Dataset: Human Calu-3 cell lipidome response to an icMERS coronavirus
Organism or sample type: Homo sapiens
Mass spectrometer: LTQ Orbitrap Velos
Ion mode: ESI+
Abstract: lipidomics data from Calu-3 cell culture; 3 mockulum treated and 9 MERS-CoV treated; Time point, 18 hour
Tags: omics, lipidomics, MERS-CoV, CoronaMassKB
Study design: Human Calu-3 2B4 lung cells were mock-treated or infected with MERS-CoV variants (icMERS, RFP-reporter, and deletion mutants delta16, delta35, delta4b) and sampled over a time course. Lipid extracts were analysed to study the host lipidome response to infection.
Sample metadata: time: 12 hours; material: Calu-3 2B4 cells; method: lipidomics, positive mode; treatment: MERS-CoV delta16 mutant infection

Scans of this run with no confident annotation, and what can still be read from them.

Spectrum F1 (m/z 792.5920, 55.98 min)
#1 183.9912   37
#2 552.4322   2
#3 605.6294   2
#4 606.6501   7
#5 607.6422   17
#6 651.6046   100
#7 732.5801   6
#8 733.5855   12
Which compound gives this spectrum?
Tentative composition C46H83NO7P+. A better scan would help confirm this.

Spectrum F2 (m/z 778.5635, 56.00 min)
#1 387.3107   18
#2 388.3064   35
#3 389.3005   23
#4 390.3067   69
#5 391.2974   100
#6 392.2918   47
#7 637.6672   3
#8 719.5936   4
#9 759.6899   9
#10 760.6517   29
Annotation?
Tentative composition C45H79NO7P+. What was isolated is the M+2 isotope of that ion.

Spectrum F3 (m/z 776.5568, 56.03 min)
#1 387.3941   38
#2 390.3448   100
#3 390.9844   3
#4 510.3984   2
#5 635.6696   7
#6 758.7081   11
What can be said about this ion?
Tentative composition C45H79NO7P+. A better scan would help confirm this.

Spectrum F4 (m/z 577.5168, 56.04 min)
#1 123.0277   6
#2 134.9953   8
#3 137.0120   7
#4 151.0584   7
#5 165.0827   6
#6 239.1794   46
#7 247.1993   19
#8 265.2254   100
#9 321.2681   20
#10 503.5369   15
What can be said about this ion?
Tentative composition C37H69O4+. A better scan would help confirm this.

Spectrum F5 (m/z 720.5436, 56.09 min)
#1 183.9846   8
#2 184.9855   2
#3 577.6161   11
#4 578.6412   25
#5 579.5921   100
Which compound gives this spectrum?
Tentative composition C39H77NO8P+. What was isolated is the M+2 isotope of that ion.

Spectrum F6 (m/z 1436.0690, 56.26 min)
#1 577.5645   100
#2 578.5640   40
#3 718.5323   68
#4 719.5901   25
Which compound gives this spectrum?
Tentative composition C78H153N2O16P2+. This ion alone may not settle the call. Much of the strong signal is not assigned to this ion.

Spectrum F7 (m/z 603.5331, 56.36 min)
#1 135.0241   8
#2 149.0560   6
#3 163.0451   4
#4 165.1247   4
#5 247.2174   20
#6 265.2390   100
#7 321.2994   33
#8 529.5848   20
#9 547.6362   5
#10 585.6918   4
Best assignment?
Tentative composition C39H71O4+. A better scan would help confirm this.

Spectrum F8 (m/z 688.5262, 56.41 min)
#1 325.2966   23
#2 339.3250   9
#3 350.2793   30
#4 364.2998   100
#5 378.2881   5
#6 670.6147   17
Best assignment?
C38H75NO7P+; most likely C38H74NO7P as [M+H]+. No structure assigned. Likely class: Glycerophospholipids. A better scan would help confirm this. Estimated probability 0.93.
Peak formulas, by exact mass: 339.3250: C22H43O2+ | 364.2998: C26H38N+

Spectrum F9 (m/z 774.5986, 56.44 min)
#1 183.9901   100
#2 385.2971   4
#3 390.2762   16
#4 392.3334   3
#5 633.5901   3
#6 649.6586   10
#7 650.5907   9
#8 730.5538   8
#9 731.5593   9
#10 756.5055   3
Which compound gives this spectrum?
Tentative composition C43H85NO8P+. Much of the strong signal is not assigned to this ion.

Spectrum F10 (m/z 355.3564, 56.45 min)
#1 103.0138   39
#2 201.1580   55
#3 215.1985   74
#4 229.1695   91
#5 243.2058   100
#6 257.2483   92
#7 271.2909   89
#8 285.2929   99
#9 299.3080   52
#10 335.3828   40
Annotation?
The ion is C23H47O2+. A better scan would help confirm this. Much of the strong signal is not assigned to this ion.

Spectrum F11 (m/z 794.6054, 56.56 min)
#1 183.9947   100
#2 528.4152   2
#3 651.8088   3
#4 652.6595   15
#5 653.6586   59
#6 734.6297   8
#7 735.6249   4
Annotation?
Tentative composition C46H85NO7P+. A better scan would help confirm this. Estimated probability 0.77.

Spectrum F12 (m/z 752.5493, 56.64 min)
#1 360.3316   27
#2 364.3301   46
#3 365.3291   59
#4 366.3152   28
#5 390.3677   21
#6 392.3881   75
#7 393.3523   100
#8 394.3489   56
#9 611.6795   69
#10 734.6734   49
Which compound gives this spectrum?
Tentative composition C43H77NO7P+. What was isolated is the M+2 isotope of that ion.

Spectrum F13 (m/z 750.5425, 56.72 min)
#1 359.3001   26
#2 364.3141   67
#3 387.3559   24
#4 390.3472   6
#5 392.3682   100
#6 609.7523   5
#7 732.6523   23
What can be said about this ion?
Tentative composition C43H77NO7P+. A better scan would help confirm this.

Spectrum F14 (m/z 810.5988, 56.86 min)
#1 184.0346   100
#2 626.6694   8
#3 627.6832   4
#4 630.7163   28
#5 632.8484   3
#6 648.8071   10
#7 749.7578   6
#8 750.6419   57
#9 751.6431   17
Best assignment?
Tentative composition C46H85NO8P+. A better scan would help confirm this. Much of the strong signal is not assigned to this ion.

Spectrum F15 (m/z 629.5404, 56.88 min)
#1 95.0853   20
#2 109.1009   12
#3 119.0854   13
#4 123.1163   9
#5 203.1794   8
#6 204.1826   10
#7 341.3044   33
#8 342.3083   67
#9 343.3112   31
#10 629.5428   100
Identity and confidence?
Tentative composition C41H71O4+. What was isolated is the M+2 isotope of that ion. Estimated probability 0.53.
